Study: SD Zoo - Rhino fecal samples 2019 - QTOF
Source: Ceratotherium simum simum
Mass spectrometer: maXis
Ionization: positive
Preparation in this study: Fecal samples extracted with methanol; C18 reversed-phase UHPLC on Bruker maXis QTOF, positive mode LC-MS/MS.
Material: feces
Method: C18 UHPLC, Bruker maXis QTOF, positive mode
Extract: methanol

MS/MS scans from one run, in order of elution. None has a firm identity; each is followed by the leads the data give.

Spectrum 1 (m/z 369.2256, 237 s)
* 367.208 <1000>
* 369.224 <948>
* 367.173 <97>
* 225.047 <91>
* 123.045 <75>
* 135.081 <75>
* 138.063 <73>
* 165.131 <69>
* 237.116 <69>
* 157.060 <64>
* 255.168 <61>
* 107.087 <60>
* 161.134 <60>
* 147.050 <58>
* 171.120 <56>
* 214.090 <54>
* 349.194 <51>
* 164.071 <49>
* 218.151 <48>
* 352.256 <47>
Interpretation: Tentative composition C18H34NaO6+. This scan alone may not settle the call.

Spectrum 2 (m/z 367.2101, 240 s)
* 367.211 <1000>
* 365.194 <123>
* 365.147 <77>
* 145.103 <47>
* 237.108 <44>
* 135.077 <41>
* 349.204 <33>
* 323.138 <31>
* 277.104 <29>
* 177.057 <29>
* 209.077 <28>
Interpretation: Tentative composition C18H32NaO6+. This scan alone may not settle the call.

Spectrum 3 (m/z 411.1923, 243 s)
* 177.055 <1000> (C10H9O3+ feruloyl acylium)
* 147.044 <481> (C9H7O2+ coumaroyl acylium)
* 145.029 <367> (C9H5O2+)
* 178.059 <114>
* 235.144 <91> (C13H19N2O2+)
* 265.156 <74> (C14H21N2O3+)
* 119.050 <49> (C8H7O+)
* 148.047 <47>
* 146.031 <43>
* 117.034 <43> (C8H5O+)
* 218.117 <41> (C13H16NO2+)
* 149.060 <33>
* 248.128 <21>
Interpretation: Likely COc1cc(C=CC(=O)NCCCCNC(=O)C=Cc2ccc(O)cc2)ccc1O (C23H26N2O5, [M+H]+). Likely class: Cinnamic acids and derivatives.
Structure candidates for C23H26N2O5 [M+H]+, most likely first: 72% COc1cc(C=CC(=O)NCCCCNC(=O)C=Cc2ccc(O)cc2)ccc1O; 4% Coumaroyl feruloylputrescine, COc1cc(C=CC(=O)N(CCCCN)C(=O)C=Cc2ccc(O)cc2)ccc1O; 24% other

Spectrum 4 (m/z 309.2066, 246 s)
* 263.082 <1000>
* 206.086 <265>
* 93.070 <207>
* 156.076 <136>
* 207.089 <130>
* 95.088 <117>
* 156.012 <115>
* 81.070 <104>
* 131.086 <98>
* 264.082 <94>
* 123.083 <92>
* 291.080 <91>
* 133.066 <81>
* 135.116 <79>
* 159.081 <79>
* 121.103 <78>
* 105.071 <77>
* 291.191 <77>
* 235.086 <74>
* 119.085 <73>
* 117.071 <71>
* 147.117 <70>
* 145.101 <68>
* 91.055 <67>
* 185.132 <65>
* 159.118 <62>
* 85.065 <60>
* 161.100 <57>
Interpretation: Tentative composition C18H29O4+. This scan alone may not settle the call. Much of the strong signal is not assigned to this ion.

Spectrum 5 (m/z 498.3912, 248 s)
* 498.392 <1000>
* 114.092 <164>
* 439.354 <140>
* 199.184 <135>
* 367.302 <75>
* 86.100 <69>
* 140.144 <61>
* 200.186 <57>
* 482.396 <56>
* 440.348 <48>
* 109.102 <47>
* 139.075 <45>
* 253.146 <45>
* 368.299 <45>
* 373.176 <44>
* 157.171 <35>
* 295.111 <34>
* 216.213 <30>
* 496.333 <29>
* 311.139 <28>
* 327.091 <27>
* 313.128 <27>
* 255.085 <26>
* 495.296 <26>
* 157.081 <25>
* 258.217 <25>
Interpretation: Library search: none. No formula scored well. Fragments with one fitting formula: 157.171 C9H21N2+, 140.144 C9H18N+, 109.102 C8H13+.

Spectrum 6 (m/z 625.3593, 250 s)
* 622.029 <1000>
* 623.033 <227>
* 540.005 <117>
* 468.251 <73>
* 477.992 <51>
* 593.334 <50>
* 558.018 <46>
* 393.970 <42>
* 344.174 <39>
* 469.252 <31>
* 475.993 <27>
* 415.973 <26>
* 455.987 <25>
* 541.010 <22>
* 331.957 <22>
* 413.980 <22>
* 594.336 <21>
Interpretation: The ion is C34H49N4O7+. This scan alone may not settle the call. Much of the strong signal is not assigned to this ion.

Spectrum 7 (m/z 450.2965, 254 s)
* 450.297 <1000> (C24H40N3O5+ precursor)
* 110.071 <304> (C5H8N3+)
* 404.291 <269> (C23H38N3O3+ loss of CH2O2)
* 156.076 <197>
* 405.297 <136>
* 447.193 <93>
* 95.061 <70> (C5H7N2+)
* 147.081 <62> (C10H11O+)
* 406.301 <61>
* 323.147 <60>
* 193.124 <59> (C12H17O2+)
* 177.057 <56>
* 407.303 <52>
* 112.086 <51> (C5H10N3+)
* 148.117 <49>
* 318.214 <48>
* 136.064 <46>
* 249.122 <46>
* 247.178 <44>
* 171.119 <43>
* 393.225 <42>
* 107.085 <42> (C8H11+)
* 309.144 <41> (C15H21N2O5+)
* 223.091 <41>
* 175.115 <40>
Interpretation: Tentative composition C24H40N3O5+. Likely class: Carboxylic acids and derivatives.

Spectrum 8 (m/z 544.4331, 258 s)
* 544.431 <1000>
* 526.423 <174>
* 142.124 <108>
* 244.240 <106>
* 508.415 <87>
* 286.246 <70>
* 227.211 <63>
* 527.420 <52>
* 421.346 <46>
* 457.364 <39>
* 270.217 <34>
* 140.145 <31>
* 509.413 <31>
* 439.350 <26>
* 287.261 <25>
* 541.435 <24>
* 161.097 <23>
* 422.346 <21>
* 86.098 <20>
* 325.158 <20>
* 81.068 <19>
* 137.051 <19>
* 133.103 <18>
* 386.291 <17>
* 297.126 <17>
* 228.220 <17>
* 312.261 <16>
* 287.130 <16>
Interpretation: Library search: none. No formula scored well. Neutral losses: H2O to 526.423, 2 H2O to 508.415. Fragments with one fitting formula: 133.103 C10H13+.

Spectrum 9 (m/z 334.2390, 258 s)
* 334.238 <1000> (C20H32NO3+ precursor)
* 272.202 <157> (C18H26NO+ loss of C2H6O2)
* 190.124 <66> (C12H16NO+)
* 176.106 <65> (C11H14NO+)
* 162.091 <59> (C10H12NO+)
* 290.212 <33> (C18H28NO2+ loss of C2H4O)
* 109.067 <33>
* 177.111 <32>
* 277.145 <31>
* 275.126 <23>
* 160.116 <22>
* 145.099 <22>
* 107.053 <20>
* 149.096 <20> (C10H13O+)
* 244.209 <20>
* 174.086 <19>
* 79.061 <17>
* 131.077 <17>
* 119.088 <17>
* 93.070 <15> (C7H9+)
* 167.075 <15>
Interpretation: Ion C20H32NO3+, likely [M+H]+ of C20H31NO3; structure open. This scan alone may not settle the call.

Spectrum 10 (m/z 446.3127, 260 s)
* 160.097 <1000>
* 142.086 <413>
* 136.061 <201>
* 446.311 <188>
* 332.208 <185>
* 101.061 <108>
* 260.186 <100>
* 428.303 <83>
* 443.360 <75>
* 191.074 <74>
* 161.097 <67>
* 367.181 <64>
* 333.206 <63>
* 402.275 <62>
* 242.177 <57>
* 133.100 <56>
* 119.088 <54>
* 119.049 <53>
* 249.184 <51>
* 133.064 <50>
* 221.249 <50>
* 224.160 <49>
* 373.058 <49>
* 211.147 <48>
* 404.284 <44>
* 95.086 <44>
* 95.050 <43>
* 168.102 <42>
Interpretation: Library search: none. Tentative formulas, best first: C23H44NO7+ (score 0.83, explains 74%). If right, neutral C23H43NO7, [M+H]+. Assuming C23H44NO7+: fragment formulas: 428.303 C23H42NO6+, 333.206 C20H29O4+, 332.208 C16H30NO6+, 260.186 C13H26NO4+, 242.177 C13H24NO3+, 168.102 C9H14NO2+, 161.097 C11H13O+, 160.097 C7H14NO3+, 142.086 C7H12NO2+, 136.061 C4H10NO4+, 133.064 C9H9O+, 119.049 C8H7O+, 101.061 C5H9O2+, 95.086 C7H11+, 95.050 C6H7O+.

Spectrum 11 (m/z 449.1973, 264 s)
* 133.065 <1000> (C9H9O+)
* 145.065 <335> (C10H9O+)
* 239.109 <160> (C16H15O2+)
* 265.121 <132>
* 171.079 <126>
* 107.049 <108> (C7H7O+)
* 413.175 <107> (C27H25O4+ loss of 2 H2O)
* 105.071 <100> (C8H9+)
* 275.106 <75> (C19H15O2+)
* 319.134 <70> (C21H19O3+)
* 281.116 <70>
* 134.070 <66>
* 415.155 <60> (C26H23O5+ loss of CH6O)
* 293.122 <56>
* 121.066 <54> (C8H9O+)
* 187.076 <52> (C12H11O2+)
* 447.275 <48>
* 136.061 <48>
* 446.276 <45>
* 147.082 <44> (C10H11O+)
* 146.069 <39>
* 161.061 <39>
* 240.107 <39>
* 301.119 <38>
* 416.155 <38>
* 397.143 <36>
* 237.089 <36>
* 266.130 <36>
Interpretation: Ion C27H29O6+, likely [M+H]+ of C27H28O6; structure open.

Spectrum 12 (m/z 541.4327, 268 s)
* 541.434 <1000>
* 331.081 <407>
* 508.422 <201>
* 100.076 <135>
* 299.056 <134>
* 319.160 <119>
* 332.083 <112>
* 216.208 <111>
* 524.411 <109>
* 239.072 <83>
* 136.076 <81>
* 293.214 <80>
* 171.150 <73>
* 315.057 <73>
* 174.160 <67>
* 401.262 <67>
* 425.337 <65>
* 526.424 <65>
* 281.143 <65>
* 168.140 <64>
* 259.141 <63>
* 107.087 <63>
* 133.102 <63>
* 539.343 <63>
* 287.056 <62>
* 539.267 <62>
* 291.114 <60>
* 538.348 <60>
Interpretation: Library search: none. No formula scored well. Neutral losses: NH3 to 524.411. Fragments with one fitting formula: 174.160 C8H20N3O+, 168.140 C10H18NO+, 133.102 C10H13+, 107.087 C8H11+.

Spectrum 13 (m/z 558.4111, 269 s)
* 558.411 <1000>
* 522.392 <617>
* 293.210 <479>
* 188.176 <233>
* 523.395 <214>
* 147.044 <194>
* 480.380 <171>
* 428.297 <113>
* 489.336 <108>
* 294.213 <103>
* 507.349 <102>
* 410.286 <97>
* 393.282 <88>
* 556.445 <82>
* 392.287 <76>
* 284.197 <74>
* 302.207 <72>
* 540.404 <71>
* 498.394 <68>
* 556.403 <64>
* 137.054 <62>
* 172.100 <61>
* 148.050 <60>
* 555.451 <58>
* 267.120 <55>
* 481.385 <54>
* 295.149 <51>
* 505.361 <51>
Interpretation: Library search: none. No formula scored well. Neutral losses: H2O to 540.404, 2 H2O to 522.392, C2H4O2 to 498.394.

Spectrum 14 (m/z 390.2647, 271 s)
* 390.265 <1000> (C23H36NO4+ precursor)
* 272.203 <325> (C18H26NO+)
* 290.213 <203> (C18H28NO2+)
* 160.113 <50> (C11H14N+)
* 273.204 <47>
* 244.208 <45> (C17H26N+)
* 232.140 <42>
* 291.213 <41> (C22H27+ loss of CH9NO4)
* 101.059 <37> (C5H9O2+)
* 388.249 <33>
* 163.113 <29> (C11H15O+)
* 274.212 <29>
* 289.991 <28>
* 176.120 <26>
* 246.151 <26> (C15H20NO2+)
Interpretation: Ion C23H36NO4+, likely [M+H]+ of C23H35NO4; structure open.

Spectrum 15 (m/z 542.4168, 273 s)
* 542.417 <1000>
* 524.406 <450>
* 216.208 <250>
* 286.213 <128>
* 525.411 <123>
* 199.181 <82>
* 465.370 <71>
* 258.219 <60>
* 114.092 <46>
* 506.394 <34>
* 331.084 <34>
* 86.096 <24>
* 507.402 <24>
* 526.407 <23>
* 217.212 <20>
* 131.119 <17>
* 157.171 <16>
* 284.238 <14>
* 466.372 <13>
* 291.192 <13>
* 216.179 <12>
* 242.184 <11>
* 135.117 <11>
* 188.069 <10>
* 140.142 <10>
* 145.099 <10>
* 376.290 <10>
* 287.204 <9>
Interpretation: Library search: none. No formula scored well. Neutral losses: H2O to 524.406. Fragments with one fitting formula: 86.096 C5H12N+.

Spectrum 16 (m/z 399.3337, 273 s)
* 399.334 <1000> (C21H43N4O3+ precursor)
* 312.253 <465> (C18H34NO3+ loss of C3H9N3)
* 336.265 <155> (C19H34N3O2+ loss of C2H9NO)
* 313.257 <129>
* 337.266 <91>
* 294.245 <80> (C18H32NO2+)
* 354.275 <71> (C19H36N3O3+ loss of C2H7N)
* 293.261 <63> (C18H33N2O+)
* 329.289 <61>
* 204.175 <61> (C14H22N+)
* 223.168 <54>
* 143.117 <50>
* 382.309 <44> (C21H40N3O3+ loss of NH3)
* 259.191 <38>
* 109.101 <36> (C8H13+)
* 115.089 <33>
* 198.117 <32>
* 151.074 <31>
* 147.121 <30>
* 240.200 <28>
* 295.245 <27>
* 123.043 <26>
* 311.268 <26>
* 397.223 <26>
* 81.070 <25> (C6H9+)
* 121.102 <25> (C9H13+)
* 352.211 <25>
* 98.061 <23> (C5H8NO+)
Interpretation: Ion C21H43N4O3+, likely [M+H]+ of C21H42N4O3; structure open.

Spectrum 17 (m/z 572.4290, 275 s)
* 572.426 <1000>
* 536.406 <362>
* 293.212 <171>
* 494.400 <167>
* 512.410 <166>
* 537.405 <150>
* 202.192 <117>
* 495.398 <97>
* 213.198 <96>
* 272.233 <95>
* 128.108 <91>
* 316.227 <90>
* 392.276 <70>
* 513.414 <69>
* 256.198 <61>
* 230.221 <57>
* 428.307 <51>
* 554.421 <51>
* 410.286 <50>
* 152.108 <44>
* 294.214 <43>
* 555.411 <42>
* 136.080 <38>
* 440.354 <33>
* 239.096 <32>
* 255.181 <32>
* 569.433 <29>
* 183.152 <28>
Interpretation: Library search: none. No formula scored well. Neutral losses: H2O to 554.421, C2H4O2 to 512.410. Fragments with one fitting formula: 128.108 C7H14NO+.

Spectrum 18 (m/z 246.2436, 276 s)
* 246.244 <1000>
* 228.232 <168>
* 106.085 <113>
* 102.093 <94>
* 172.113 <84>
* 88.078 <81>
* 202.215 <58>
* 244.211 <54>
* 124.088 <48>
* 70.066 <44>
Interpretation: The ion is C14H32NO2+. This scan alone may not settle the call.

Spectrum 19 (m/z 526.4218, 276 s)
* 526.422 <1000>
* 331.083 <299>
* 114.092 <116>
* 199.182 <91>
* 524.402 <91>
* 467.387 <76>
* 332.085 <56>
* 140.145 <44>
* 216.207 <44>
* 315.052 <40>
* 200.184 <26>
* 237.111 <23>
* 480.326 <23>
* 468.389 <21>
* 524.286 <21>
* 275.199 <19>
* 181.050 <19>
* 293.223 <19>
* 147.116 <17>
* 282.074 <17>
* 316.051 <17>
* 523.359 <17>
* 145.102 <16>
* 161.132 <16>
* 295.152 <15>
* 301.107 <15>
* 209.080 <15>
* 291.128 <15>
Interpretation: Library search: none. No formula scored well. Fragments with one fitting formula: 145.102 C11H13+, 140.145 C9H18N+.
